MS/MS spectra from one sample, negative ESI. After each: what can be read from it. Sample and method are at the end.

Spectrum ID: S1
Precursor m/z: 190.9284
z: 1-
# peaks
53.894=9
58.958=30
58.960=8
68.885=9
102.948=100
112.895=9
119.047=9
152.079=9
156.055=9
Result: Likely inorganic or metal-containing ion. Estimated probability 0.65. Retention 3.9 min. Collision energy 35.

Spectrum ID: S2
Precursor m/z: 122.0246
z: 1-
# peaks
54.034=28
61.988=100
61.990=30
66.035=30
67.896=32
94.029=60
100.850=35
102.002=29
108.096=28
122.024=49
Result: Best ion formula, uncertain: C6H4NO2-. A better scan would help confirm this. Much of the strong signal is not assigned to this ion. Retention 3.9 min. Collision energy 35.

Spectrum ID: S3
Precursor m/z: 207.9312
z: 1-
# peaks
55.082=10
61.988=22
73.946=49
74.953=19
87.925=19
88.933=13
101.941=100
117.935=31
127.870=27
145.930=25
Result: Likely inorganic or metal-containing ion. Estimated probability 0.80. Retention 3.9 min. Collision energy 35.

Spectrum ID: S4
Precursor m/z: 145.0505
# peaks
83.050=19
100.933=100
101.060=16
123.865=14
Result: The ion is C6H9O4-. Much of the strong signal is not assigned to this ion. Retention 3.8 min. Collision energy 35.

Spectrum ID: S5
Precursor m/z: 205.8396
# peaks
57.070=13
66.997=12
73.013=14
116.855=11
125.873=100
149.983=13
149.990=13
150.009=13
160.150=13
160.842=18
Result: Likely inorganic or metal-containing ion. Estimated probability 0.80. Retention 3.9 min. Collision energy 35.

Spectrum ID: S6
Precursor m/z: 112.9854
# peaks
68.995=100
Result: [M-H]- of C2HF3O2; best candidate, uncertain: Trifluoroacetic acid, O=C(O)C(F)(F)F. Estimated probability 0.60. Retention 3.8 min. Collision energy 35.
Structure candidates for C2HF3O2 [M-H]-, most likely first: Trifluoroacetic acid, O=C(O)C(F)(F)F, p=0.60; not listed, p=0.40
Peak formulas, by exact mass: 68.995 CF3- (loss of CO2)

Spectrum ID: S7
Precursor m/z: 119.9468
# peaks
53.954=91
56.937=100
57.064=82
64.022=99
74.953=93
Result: Likely inorganic or metal-containing ion. Estimated probability 0.65. Retention 3.9 min. Collision energy 35.

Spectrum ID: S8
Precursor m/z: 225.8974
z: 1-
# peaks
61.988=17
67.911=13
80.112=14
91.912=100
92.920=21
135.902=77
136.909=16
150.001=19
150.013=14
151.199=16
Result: Likely inorganic or metal-containing ion. Estimated probability 0.80. Retention 3.7 min. Collision energy 35.

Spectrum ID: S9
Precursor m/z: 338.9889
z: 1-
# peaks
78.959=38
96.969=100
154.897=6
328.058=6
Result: Tentatively Fosfructose, O=P(O)(O)OCC1OC(O)(COP(=O)(O)O)C(O)C1O or a related isomer (C6H14O12P2, [M-H]-). Estimated probability 0.52. Retention 3.8 min. Collision energy 35.
Structure candidates for C6H14O12P2 [M-H]-, most likely first: Fosfructose, O=P(O)(O)OCC1OC(O)(COP(=O)(O)O)C(O)C1O, p=0.34; Fructose 2,6-bisphosphate, O=P(O)(O)OCC1OC(CO)(OP(=O)(O)O)C(O)C1O, p=0.17; Glucose-1,6-diphosphate, O=P(O)(O)OCC1OC(OP(=O)(O)O)C(O)C(O)C1O, p=0.15; 1,6-di-O-phosphono-fructose, O=C(COP(=O)(O)O)C(O)C(O)C(O)COP(=O)(O)O, p=0.09; not listed, p=0.25
Peak formulas, by exact mass: 78.959 O3P-; 96.969 H2O4P-

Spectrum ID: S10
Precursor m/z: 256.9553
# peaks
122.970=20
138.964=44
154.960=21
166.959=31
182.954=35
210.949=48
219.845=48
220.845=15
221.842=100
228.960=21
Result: Likely inorganic or metal-containing ion. Estimated probability 0.80. Retention 3.9 min. Collision energy 35.

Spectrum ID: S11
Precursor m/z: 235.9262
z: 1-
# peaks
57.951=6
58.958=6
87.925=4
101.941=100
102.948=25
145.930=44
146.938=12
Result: Likely inorganic or metal-containing ion. Estimated probability 0.80. Retention 3.8 min. Collision energy 35.

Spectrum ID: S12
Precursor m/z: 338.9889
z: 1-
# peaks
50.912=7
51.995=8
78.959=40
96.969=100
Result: Tentatively Fosfructose, O=P(O)(O)OCC1OC(O)(COP(=O)(O)O)C(O)C1O or a related isomer (C6H14O12P2, [M-H]-). Estimated probability 0.52. Retention 3.9 min. Collision energy 35.
Structure candidates for C6H14O12P2 [M-H]-, most likely first: Fructose 2,6-bisphosphate, O=P(O)(O)OCC1OC(CO)(OP(=O)(O)O)C(O)C1O, p=0.30; Glucose-1,6-diphosphate, O=P(O)(O)OCC1OC(OP(=O)(O)O)C(O)C(O)C1O, p=0.09; Fosfructose, O=P(O)(O)OCC1OC(O)(COP(=O)(O)O)C(O)C1O, p=0.09; 1,6-di-O-phosphono-fructose, O=C(COP(=O)(O)O)C(O)C(O)C(O)COP(=O)(O)O, p=0.04; not listed, p=0.48
Peak formulas, by exact mass: 78.959 O3P-; 96.969 H2O4P-

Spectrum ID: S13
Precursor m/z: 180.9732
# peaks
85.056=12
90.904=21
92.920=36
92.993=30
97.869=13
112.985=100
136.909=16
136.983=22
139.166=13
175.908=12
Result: Likely inorganic or metal-containing ion. Estimated probability 0.80. Retention 3.7 min. Collision energy 35.

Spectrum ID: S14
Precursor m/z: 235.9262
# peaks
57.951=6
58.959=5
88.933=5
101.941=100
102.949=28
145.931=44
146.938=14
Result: Likely inorganic or metal-containing ion. Estimated probability 0.80. Retention 3.9 min. Collision energy 35.

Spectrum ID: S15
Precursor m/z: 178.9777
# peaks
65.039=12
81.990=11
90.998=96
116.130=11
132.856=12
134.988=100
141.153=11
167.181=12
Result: Likely inorganic or metal-containing ion. A better scan would help confirm this. Estimated probability 0.78. Retention 3.8 min. Collision energy 35.

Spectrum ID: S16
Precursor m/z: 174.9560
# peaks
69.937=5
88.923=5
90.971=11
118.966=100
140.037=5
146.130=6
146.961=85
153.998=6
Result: Reads as calcium adduct ion (CaC3H3O6-). Estimated probability 0.89. Retention 3.9 min. Collision energy 35.

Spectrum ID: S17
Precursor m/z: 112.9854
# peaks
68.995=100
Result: [M-H]- of C2HF3O2; best candidate, uncertain: Trifluoroacetic acid, O=C(O)C(F)(F)F. Estimated probability 0.60. Retention 3.9 min. Collision energy 35.
Structure candidates for C2HF3O2 [M-H]-, most likely first: Trifluoroacetic acid, O=C(O)C(F)(F)F, p=0.60; not listed, p=0.40
Peak formulas, by exact mass: 68.995 CF3- (loss of CO2)

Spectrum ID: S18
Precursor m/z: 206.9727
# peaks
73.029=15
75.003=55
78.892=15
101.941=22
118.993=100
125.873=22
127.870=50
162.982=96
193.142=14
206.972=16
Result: Likely inorganic or metal-containing ion. Estimated probability 0.80. Retention 3.8 min. Collision energy 35.

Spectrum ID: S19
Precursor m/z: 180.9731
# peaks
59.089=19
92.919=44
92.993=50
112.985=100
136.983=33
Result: Likely inorganic or metal-containing ion. Estimated probability 0.80. Retention 3.8 min. Collision energy 35.

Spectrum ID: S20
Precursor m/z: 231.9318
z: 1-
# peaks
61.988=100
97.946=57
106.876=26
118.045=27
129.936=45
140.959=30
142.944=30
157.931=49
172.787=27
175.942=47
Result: Likely inorganic or metal-containing ion. Estimated probability 0.80. Retention 3.8 min. Collision energy 35.

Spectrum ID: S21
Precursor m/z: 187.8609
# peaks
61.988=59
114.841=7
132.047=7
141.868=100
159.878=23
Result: Likely inorganic or metal-containing ion. Estimated probability 0.80. Retention 3.8 min. Collision energy 35.

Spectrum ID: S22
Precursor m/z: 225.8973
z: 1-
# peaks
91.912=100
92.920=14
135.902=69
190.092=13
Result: Likely inorganic or metal-containing ion. Estimated probability 0.80. Retention 3.8 min. Collision energy 35.

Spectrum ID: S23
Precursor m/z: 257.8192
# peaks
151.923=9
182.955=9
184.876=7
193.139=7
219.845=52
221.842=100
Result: Likely inorganic or metal-containing ion. Estimated probability 0.80. Retention 3.8 min. Collision energy 35.

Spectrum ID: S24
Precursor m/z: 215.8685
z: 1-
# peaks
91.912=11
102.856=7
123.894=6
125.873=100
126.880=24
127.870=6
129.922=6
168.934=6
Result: Likely inorganic or metal-containing ion. Estimated probability 0.80. Retention 3.8 min. Collision energy 35.

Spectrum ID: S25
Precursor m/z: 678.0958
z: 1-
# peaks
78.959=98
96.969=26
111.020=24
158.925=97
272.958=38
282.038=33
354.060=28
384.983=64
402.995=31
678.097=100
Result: Tentatively UDP-N-acetylmuramic acid, CC(=O)NC1C(OP(=O)(O)OP(=O)(O)OCC2OC(n3ccc(=O)[nH]c3=O)C(O)C2O)OC(CO)C(O)C1OC(C)C(=O)O or a related isomer (C20H31N3O19P2, [M-H]-). Class: Pyrimidine nucleotides. Estimated probability 0.52. Retention 3.8 min. Collision energy 35.
Structure candidates for C20H31N3O19P2 [M-H]-, most likely first: UDP-N-acetylmuramic acid, CC(=O)NC1C(OP(=O)(O)OP(=O)(O)OCC2OC(n3ccc(=O)[nH]c3=O)C(O)C2O)OC(CO)C(O)C1OC(C)C(=O)O, p=0.40; CC(=O)NC1C(OP(=O)(O)OP(=O)(O)OCC2OC(n3ccc(=O)[nH]c3=O)C(O)C2O)OC(CO)C(O)C1OC(=O)CCO, p=0.07; not listed, p=0.53
Peak formulas, by exact mass: 78.959 O3P-; 96.969 H2O4P-; 111.020 C4H3N2O2-; 282.038 C8H13NO8P-; 354.060 C11H17NO10P-; 678.097 C20H30N3O19P2- precursor

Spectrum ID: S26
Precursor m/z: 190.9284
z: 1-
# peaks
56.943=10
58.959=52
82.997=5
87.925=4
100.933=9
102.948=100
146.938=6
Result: Likely inorganic or metal-containing ion. Estimated probability 0.80. Retention 3.8 min. Collision energy 35.

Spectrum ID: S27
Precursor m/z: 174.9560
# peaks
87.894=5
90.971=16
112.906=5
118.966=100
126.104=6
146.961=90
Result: Reads as calcium adduct ion (CaC3H3O6-). Estimated probability 0.89. Retention 3.8 min. Collision energy 35.

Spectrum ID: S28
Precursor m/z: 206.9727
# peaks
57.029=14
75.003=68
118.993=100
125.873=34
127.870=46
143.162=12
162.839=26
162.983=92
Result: Likely inorganic or metal-containing ion. A better scan would help confirm this. Estimated probability 0.78. Retention 3.8 min. Collision energy 35.

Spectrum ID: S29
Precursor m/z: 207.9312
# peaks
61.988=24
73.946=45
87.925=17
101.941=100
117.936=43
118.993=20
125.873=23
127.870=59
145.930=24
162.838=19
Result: Likely inorganic or metal-containing ion. Estimated probability 0.80. Retention 3.8 min. Collision energy 35.

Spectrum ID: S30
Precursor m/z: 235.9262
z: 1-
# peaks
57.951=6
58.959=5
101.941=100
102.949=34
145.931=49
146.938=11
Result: Likely inorganic or metal-containing ion. Estimated probability 0.80. Retention 4.0 min. Collision energy 35.

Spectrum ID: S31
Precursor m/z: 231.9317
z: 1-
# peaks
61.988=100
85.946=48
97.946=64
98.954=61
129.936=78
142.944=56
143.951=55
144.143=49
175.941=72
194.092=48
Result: Likely inorganic or metal-containing ion. Estimated probability 0.80. Retention 3.8 min. Collision energy 35.

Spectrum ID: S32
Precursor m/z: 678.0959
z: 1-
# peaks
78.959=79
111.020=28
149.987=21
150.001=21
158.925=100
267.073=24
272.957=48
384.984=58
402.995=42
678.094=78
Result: C20H30N3O19P2-; most likely C20H31N3O19P2 as [M-H]-. No structure assigned. Estimated probability 0.88. Retention 3.9 min. Collision energy 35.
Structure candidates for C20H31N3O19P2 [M-H]-, most likely first: UDP-N-acetylmuramic acid, CC(=O)NC1C(OP(=O)(O)OP(=O)(O)OCC2OC(n3ccc(=O)[nH]c3=O)C(O)C2O)OC(CO)C(O)C1OC(C)C(=O)O, p=0.29; CC(=O)NC1C(O)OC(CO)C(OP(=O)(OCC2OC(n3ccc(=O)[nH]c3=O)C(O)C2O)OP(=O)(O)O)C1OC(C)C(=O)O, p=0.05; not listed, p=0.66
Peak formulas, by exact mass: 78.959 O3P-; 111.020 C4H3N2O2-; 267.073 C12H13NO6-•; 678.094 C20H30N3O19P2- precursor

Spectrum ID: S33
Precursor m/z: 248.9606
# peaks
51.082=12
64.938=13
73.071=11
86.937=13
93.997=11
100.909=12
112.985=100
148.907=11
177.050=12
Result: Likely inorganic or metal-containing ion. Estimated probability 0.65. Retention 3.7 min. Collision energy 35.

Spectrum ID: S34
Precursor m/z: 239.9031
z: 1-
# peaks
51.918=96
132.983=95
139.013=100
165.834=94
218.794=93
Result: Likely inorganic or metal-containing ion. Estimated probability 0.65. Retention 3.9 min. Collision energy 35.

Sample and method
Sample origin: Vibrio cholerae
Instrument: Thermo Fusion Orbitrap
Run details: material: bacterial cells; method: rp neg; strain: N16961 background; factor: mutanat; sample source: Bacterial origin
Study: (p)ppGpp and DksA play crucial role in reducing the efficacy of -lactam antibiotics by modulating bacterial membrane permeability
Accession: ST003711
